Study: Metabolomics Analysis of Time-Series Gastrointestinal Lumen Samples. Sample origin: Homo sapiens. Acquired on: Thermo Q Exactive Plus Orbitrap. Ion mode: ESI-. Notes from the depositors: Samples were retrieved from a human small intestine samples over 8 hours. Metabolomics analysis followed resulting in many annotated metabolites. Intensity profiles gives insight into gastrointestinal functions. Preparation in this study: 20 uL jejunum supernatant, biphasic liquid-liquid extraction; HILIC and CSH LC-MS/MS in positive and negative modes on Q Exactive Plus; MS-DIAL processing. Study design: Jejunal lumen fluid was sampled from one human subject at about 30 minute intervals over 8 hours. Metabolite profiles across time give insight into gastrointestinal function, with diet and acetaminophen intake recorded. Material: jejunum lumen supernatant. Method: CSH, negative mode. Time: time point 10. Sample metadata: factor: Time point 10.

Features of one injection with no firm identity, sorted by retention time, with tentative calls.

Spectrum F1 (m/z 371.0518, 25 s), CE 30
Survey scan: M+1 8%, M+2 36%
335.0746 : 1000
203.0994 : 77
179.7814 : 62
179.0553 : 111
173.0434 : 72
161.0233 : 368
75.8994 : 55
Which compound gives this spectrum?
Tentative composition C16H16ClO8-. This ion alone may not settle the call. Estimated probability 0.61.
Peak formulas, by exact mass: 161.0233: C9H5O3-; 179.0553: C6H11O6-; 335.0746: C16H15O8- loss of HCl

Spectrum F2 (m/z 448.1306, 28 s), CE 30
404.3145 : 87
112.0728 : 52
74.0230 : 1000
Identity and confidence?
No formula scored well. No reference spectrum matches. The spectrum may be mixed.

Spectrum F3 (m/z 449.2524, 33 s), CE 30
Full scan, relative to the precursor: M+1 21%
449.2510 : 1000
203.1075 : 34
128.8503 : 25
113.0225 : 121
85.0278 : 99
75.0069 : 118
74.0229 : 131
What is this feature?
Ranked ion formulas (unconfirmed): C19H38N4O6P- (91% of fragment height). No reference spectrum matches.

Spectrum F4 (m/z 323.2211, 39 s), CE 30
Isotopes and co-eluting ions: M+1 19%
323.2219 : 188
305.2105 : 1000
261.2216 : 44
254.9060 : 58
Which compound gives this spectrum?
Losses from the precursor: H2O to 305.2105. Ranked ion formulas (unconfirmed): C19H31O4- (59% of fragment height). Top candidate: [M-H]- of C19H32O4. Under C19H31O4-: fragment formulas: 305.2105 C19H29O3-, 261.2216 C18H29O-. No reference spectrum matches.

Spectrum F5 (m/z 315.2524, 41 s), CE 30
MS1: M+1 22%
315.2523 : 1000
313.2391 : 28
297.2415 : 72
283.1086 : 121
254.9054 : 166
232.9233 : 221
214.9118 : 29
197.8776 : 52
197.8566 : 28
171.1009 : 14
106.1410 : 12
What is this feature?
Ion C18H35O4-, likely [M-H]- of C18H36O4; structure open.

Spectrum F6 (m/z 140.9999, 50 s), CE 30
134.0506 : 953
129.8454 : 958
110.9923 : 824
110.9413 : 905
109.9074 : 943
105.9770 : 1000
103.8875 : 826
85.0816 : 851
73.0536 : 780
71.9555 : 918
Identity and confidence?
Likely inorganic or metal-containing ion. Estimated probability 0.65. The spectrum may be mixed.

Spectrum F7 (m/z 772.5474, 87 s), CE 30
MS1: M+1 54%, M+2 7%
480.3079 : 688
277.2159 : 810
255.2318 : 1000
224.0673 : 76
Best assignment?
Tentative composition C42H79NO9P-. Likely class: Glycerophospholipids. Estimated probability 0.85.
Peak formulas, by exact mass: 224.0673: C7H15NO5P-; 255.2318: C16H31O2-; 277.2159: C18H29O2-; 480.3079: C23H47NO7P-

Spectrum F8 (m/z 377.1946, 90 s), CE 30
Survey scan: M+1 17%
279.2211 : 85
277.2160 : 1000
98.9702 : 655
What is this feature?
No formula scored well. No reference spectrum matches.

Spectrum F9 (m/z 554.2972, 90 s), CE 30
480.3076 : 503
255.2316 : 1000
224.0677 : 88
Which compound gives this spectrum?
Ranked ion formulas (unconfirmed): C28H44NO10- (89% of fragment height). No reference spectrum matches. The spectrum may be mixed.

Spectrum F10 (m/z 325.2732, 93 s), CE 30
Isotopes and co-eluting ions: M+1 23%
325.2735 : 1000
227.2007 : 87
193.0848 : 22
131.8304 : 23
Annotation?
Ion C20H37O3-, likely [M-H]- of C20H38O3; structure open. Estimated probability 0.74.
Peak formulas, by exact mass: 227.2007: C14H27O2- loss of C6H10O; 325.2735: C20H37O3- precursor

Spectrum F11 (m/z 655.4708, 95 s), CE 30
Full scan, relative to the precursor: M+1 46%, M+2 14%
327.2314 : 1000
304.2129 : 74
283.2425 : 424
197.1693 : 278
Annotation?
Tentative composition C44H63O4-. Estimated probability 0.66.
Peak formulas, by exact mass: 283.2425: C21H31-; 327.2314: C22H31O2-

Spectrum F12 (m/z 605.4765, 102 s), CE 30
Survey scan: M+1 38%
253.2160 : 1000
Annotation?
Tentative composition C37H65O6-. Likely class: Fatty Acyls. Estimated probability 0.90.
Peak formulas, by exact mass: 253.2160: C16H29O2-

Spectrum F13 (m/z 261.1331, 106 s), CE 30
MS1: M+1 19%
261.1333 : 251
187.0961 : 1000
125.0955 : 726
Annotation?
Tentative composition C12H21O6-. A better scan would help confirm this. Estimated probability 0.89.
Peak formulas, by exact mass: 187.0961: C9H15O4- loss of C3H6O2; 261.1333: C12H21O6- precursor

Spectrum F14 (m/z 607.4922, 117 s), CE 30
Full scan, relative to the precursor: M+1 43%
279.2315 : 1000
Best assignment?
Tentative composition C37H67O6-. A better scan would help confirm this. Estimated probability 0.83.
Peak formulas, by exact mass: 279.2315: C18H31O2-

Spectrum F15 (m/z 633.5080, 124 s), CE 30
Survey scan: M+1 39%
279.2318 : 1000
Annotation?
Tentative composition C39H69O6-.
Peak formulas, by exact mass: 279.2318: C18H31O2-

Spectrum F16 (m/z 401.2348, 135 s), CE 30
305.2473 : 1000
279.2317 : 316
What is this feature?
Ranked ion formulas (unconfirmed): C21H37O5S- (76% of fragment height). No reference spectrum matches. The spectrum may be mixed.

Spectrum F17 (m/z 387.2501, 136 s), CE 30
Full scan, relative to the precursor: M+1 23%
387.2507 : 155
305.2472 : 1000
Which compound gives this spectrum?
Tentative composition C24H35O4-. Estimated probability 0.71.
Peak formulas, by exact mass: 305.2472: C20H33O2- loss of C4H2O2; 387.2507: C24H35O4- precursor

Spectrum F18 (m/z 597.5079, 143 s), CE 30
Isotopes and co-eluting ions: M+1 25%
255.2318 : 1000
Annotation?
Tentative composition C36H69O6-. A better scan would help confirm this. Estimated probability 0.81.
Peak formulas, by exact mass: 255.2318: C16H31O2-

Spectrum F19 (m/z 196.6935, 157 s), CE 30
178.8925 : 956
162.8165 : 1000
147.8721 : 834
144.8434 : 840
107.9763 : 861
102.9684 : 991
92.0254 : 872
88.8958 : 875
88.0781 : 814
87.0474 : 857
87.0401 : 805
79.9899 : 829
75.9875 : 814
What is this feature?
Likely inorganic or metal-containing ion. Estimated probability 0.65.

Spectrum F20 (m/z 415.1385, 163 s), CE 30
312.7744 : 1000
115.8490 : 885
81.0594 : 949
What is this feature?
Tentative composition C22H23O8-. Some main peaks are unassigned, so the spectrum may be mixed. The spectrum may be mixed.

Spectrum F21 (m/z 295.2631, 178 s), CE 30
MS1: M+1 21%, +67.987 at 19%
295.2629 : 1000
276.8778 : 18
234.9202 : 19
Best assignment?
Tentative composition C19H35O2-. A better scan would help confirm this.

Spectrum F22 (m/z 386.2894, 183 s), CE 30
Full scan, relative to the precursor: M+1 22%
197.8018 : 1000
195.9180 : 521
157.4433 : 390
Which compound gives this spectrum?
Tentative composition C17H36N7O3-. A better scan would help confirm this. Some main peaks are unassigned, so the spectrum may be mixed.
